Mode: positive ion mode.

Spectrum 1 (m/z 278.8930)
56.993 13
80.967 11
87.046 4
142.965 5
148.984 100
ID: Reads as inorganic or metal-containing ion. Estimated probability 0.65. Observed at 5.1 min.

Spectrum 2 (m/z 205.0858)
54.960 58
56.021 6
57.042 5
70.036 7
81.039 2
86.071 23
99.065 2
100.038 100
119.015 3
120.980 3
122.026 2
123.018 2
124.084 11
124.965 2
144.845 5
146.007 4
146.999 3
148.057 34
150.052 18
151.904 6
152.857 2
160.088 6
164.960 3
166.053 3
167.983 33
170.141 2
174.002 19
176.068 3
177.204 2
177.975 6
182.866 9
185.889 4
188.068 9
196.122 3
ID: Ion formula probably C12H13O3+. A better scan would help confirm this. Much of the strong signal is not assigned to this ion. Observed at 5.2 min.

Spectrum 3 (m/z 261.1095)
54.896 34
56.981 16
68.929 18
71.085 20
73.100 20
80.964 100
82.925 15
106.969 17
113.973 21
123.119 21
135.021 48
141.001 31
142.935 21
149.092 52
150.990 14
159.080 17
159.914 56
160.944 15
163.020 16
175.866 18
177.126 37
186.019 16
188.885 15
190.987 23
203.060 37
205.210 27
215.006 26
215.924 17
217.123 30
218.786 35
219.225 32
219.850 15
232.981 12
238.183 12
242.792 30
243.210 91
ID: No annotation. Observed at 5.2 min.

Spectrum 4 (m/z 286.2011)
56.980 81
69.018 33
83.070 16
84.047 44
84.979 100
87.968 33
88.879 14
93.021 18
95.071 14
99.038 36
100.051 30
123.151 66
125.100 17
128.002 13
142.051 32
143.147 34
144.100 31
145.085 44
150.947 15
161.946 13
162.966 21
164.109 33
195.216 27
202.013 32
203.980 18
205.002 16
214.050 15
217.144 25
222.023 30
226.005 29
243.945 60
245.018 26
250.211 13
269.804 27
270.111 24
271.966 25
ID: Ion formula probably C15H28NO4+. Much of the strong signal is not assigned to this ion. Observed at 5.2 min.

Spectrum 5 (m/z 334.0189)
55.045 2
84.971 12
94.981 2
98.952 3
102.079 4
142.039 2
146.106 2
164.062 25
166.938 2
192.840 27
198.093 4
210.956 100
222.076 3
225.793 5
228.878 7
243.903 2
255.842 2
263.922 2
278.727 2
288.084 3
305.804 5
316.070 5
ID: Reads as inorganic or metal-containing ion. Estimated probability 0.65. Observed at 5.2 min.

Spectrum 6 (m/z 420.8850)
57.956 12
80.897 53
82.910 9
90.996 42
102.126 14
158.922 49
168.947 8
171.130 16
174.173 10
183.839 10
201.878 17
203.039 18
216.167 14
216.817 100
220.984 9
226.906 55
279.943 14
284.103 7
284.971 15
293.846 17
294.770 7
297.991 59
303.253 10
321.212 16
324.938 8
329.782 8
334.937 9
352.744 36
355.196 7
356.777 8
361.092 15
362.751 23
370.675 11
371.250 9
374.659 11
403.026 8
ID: Reads as inorganic or metal-containing ion. Estimated probability 0.65. Observed at 5.2 min.

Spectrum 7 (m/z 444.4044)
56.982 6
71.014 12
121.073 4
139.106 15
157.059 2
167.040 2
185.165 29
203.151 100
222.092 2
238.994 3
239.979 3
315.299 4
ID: Ion formula probably C26H54NO4+. Estimated probability 0.62. Observed at 5.2 min.

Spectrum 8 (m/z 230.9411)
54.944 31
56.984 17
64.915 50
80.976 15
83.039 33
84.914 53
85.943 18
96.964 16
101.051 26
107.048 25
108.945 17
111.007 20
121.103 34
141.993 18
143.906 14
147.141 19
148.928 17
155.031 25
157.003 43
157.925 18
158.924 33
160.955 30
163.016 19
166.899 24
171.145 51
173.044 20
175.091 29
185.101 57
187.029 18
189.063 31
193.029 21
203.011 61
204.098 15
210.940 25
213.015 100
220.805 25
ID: Unknown. Observed at 5.2 min.

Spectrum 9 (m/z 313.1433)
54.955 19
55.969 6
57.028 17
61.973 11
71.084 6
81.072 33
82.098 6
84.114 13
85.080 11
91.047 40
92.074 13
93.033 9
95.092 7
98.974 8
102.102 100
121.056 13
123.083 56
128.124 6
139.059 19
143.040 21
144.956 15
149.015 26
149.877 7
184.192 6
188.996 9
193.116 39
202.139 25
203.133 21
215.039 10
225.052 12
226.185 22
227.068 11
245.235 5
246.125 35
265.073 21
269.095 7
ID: Unknown. Observed at 5.2 min.

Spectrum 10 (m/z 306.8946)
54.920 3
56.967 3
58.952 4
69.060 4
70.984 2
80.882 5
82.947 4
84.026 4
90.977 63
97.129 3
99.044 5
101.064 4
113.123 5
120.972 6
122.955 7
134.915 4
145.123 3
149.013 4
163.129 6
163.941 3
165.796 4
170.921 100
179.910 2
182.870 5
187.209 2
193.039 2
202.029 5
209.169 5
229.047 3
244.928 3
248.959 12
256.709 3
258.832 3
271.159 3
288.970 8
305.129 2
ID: Reads as inorganic or metal-containing ion. Estimated probability 0.65. Observed at 5.3 min.

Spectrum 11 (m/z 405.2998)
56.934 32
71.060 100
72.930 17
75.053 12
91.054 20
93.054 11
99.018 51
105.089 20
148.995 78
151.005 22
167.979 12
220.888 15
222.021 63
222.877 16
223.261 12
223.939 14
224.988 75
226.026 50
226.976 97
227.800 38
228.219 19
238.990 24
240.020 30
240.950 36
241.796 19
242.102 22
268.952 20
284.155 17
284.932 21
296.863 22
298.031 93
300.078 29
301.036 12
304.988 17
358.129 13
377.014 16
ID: No annotation. Observed at 5.3 min.

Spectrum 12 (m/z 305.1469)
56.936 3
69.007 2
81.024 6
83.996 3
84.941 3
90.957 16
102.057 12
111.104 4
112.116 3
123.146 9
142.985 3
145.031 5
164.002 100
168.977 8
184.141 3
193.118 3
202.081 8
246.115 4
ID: Ion formula C14H22N2NaO4+; adduct and structure open. A better scan would help confirm this. Much of the strong signal is not assigned to this ion. Observed at 5.3 min.

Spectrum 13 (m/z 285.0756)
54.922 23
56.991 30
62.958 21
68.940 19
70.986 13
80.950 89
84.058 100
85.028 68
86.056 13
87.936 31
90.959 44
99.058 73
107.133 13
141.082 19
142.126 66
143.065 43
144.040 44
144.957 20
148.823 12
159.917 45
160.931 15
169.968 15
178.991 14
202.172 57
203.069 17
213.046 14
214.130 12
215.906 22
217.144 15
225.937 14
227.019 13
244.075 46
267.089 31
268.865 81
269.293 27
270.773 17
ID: Ion formula probably C16H13O5+. Much of the strong signal is not assigned to this ion. Observed at 5.3 min.

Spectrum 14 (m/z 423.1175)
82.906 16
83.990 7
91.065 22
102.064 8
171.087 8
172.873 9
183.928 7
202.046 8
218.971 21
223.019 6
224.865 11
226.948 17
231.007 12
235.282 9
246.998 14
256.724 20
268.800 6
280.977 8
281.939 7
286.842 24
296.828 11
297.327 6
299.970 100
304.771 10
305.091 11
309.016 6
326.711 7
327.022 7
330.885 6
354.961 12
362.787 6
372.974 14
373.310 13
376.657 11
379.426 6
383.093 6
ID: No confident match or formula. Observed at 5.3 min.

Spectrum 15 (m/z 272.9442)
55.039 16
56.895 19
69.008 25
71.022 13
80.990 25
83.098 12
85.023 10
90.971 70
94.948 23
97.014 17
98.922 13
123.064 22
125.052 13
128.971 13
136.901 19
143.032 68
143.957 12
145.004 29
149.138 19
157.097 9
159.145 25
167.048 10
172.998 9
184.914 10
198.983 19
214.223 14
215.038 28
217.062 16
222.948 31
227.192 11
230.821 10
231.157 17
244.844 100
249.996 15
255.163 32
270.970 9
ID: No annotation. Observed at 5.3 min.

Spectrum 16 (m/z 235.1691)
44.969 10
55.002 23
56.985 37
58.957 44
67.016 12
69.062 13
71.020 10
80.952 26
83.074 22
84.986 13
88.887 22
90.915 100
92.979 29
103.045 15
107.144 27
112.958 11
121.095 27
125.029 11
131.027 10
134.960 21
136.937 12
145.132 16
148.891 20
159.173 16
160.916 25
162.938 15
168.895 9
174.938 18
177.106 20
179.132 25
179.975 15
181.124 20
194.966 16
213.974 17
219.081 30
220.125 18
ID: Ion formula probably C15H23O2+. Much of the strong signal is not assigned to this ion. Observed at 5.3 min.

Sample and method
Species: Homo sapiens
MS platform: Orbitrap Eclipse
Preparation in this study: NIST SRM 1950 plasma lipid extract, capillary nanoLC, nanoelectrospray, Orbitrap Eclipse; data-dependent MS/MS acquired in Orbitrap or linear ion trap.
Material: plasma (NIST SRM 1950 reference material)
Method: MS/MS in quadrupole linear ion trap
Dataset: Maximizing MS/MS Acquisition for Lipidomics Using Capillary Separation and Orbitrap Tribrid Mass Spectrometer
